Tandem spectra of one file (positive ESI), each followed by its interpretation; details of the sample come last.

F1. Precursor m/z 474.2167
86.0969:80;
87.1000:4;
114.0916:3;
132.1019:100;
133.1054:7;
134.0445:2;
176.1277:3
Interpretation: Low-mass fragments fit 86.0969 C5H12N+. Possible markers: 86.0969 (leucine or isoleucine immonium). Eluted at 0.4 min.

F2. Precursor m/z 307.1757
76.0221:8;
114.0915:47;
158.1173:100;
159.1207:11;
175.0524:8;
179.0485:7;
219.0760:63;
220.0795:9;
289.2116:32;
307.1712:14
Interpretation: Formula candidates: C15H23N4O3+ 0.24. Low-mass fragments fit 114.0915 C6H12NO+. Eluted at 1.7 min.

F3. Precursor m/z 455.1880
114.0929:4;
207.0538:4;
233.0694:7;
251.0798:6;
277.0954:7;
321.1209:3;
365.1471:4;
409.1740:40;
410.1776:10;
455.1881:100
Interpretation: Ion formula C20H32NaO10+; adduct and structure open. Another ion of the same compound would help confirm this. Eluted at 2.0 min.

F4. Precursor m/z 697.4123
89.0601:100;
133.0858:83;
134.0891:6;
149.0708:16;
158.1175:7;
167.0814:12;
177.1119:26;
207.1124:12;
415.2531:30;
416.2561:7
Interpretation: Low-mass fragments fit 89.0601 C4H9O2+. Possible markers: 89.0601 (polyethylene glycol unit). Eluted at 2.2 min.

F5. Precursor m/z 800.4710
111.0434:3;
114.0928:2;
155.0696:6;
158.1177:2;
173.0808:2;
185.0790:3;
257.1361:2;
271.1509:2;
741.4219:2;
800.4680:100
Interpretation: Low-mass fragments fit 158.1177 C8H16NO2+. Eluted at 4.1 min.

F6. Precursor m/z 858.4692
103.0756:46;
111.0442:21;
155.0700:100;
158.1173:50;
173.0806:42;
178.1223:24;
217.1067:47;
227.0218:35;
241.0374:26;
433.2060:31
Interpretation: Low-mass fragments fit 111.0442 C6H7O2+, 103.0756 C5H11O2+. Eluted at 4.7 min.

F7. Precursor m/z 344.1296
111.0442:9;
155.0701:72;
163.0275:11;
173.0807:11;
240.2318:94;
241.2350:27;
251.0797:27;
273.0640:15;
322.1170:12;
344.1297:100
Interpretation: Low-mass fragments fit 111.0442 C6H7O2+. Eluted at 5.4 min.

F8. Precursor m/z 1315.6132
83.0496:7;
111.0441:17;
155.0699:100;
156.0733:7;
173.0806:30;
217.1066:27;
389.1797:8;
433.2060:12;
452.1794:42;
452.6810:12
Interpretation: Low-mass fragments fit 111.0441 C6H7O2+, 83.0496 C5H7O+. Eluted at 5.5 min.

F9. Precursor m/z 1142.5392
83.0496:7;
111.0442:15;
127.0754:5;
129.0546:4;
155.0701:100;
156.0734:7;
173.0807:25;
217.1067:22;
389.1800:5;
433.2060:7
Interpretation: Low-mass fragments fit 111.0442 C6H7O2+, 83.0496 C5H7O+. Eluted at 5.9 min.

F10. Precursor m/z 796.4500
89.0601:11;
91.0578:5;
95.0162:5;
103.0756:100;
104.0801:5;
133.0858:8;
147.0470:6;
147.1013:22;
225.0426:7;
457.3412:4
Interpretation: Low-mass fragments fit 103.0756 C5H11O2+, 89.0601 C4H9O2+. Eluted at 8.3 min.

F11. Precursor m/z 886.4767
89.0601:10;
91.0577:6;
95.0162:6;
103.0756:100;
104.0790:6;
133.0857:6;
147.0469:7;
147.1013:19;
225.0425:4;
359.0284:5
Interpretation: Low-mass fragments fit 103.0756 C5H11O2+, 89.0601 C4H9O2+. Eluted at 9.0 min.

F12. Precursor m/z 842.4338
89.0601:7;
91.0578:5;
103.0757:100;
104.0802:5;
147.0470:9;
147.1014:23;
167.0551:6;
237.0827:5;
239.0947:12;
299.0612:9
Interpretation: Low-mass fragments fit 103.0757 C5H11O2+, 89.0601 C4H9O2+. Eluted at 9.7 min.

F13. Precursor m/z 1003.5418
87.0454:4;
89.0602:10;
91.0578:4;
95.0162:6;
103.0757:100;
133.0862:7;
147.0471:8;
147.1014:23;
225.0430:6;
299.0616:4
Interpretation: Low-mass fragments fit 133.0862 C6H13O3+, 103.0757 C5H11O2+, 89.0602 C4H9O2+. Eluted at 10.1 min.

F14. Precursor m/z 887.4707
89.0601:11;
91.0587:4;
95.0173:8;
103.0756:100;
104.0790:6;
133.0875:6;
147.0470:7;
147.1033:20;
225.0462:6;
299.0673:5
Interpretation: Low-mass fragments fit 103.0756 C5H11O2+, 89.0601 C4H9O2+. Eluted at 10.3 min.

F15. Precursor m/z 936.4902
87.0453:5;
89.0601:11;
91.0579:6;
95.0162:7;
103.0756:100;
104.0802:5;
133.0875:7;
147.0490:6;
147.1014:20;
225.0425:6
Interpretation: Low-mass fragments fit 103.0756 C5H11O2+, 89.0601 C4H9O2+. Eluted at 10.6 min.

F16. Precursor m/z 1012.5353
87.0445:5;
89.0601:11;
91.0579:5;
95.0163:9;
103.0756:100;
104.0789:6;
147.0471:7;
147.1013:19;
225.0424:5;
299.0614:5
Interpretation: Low-mass fragments fit 103.0756 C5H11O2+, 89.0601 C4H9O2+. Eluted at 10.6 min.

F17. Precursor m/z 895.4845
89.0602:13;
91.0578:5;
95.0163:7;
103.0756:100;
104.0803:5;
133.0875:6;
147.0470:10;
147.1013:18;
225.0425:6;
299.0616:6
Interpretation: Low-mass fragments fit 103.0756 C5H11O2+, 89.0602 C4H9O2+. Eluted at 10.7 min.

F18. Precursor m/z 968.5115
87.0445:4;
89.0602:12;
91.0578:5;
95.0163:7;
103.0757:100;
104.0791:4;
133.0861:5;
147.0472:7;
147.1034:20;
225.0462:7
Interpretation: Low-mass fragments fit 133.0861 C6H13O3+, 103.0757 C5H11O2+, 89.0602 C4H9O2+. Eluted at 10.7 min.

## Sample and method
Organism: Homo sapiens
Instrument: Q Exactive
Study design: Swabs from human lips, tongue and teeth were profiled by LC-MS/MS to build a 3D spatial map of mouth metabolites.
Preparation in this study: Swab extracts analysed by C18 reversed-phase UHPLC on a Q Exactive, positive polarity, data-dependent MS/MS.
Method: C18 RP-UHPLC, Q Exactive, positive mode
Material: mouth swab
Title: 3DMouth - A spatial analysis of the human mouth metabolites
Keywords: Human, Swab, Mouth, Teeth
Repository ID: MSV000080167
